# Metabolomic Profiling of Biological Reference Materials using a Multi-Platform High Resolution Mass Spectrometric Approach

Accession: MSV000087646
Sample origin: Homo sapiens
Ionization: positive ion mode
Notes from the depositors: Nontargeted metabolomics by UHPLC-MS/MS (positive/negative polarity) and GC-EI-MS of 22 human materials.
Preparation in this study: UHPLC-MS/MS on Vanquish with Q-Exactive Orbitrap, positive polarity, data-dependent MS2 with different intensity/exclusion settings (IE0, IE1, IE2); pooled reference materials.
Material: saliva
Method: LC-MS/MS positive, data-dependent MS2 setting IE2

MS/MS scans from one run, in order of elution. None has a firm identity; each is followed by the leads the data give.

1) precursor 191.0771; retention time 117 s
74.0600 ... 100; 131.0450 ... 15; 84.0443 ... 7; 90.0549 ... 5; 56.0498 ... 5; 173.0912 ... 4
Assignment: Best ion formula, uncertain: C5H11N4O4+. Class: Carboxylic acids and derivatives.
Annotated peaks: m/z 131.0450 C4H7N2O3+ (CH4N2O lost) | m/z 90.0549 C3H8NO2+ | m/z 84.0443 C4H6NO+ | m/z 74.0600 C3H8NO+ | m/z 56.0498 C3H6N+

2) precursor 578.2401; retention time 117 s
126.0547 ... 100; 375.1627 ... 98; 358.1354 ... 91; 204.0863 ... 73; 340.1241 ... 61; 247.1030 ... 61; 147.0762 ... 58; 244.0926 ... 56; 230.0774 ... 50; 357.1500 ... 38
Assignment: Best ion formula, uncertain: C21H36N7O12+.
Annotated peaks: m/z 375.1627 C13H23N6O7+ | m/z 358.1354 C13H20N5O7+ | m/z 247.1030 C8H15N4O5+ | m/z 244.0926 C9H14N3O5+ | m/z 204.0863 C8H14NO5+ | m/z 147.0762 C5H11N2O3+ | m/z 126.0547 C6H8NO2+

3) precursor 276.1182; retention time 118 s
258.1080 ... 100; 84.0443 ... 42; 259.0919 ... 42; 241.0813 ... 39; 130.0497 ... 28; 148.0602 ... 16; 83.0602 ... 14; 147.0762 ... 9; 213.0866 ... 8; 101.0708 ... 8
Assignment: Tentatively Gln-Glu, NC(=O)CCC(N)C(=O)NC(CCC(=O)O)C(=O)O or a related isomer (C10H17N3O6, [M+H]+). Class: Carboxylic acids and derivatives.
Annotated peaks: m/z 259.0919 C10H15N2O6+ (NH3 lost) | m/z 258.1080 C10H16N3O5+ (H2O lost) | m/z 241.0813 C10H13N2O5+ (H2O + NH3 lost) | m/z 213.0866 C9H13N2O4+ (CH5NO2 lost) | m/z 148.0602 C5H10NO4+ | m/z 147.0762 C5H11N2O3+ | m/z 130.0497 C5H8NO3+ | m/z 101.0708 C4H9N2O+ | m/z 84.0443 C4H6NO+ | m/z 83.0602 C4H7N2+
Ranked candidates for C10H17N3O6 [M+H]+: 54% Gln-Glu, NC(=O)CCC(N)C(=O)NC(CCC(=O)O)C(=O)O | 46% not listed
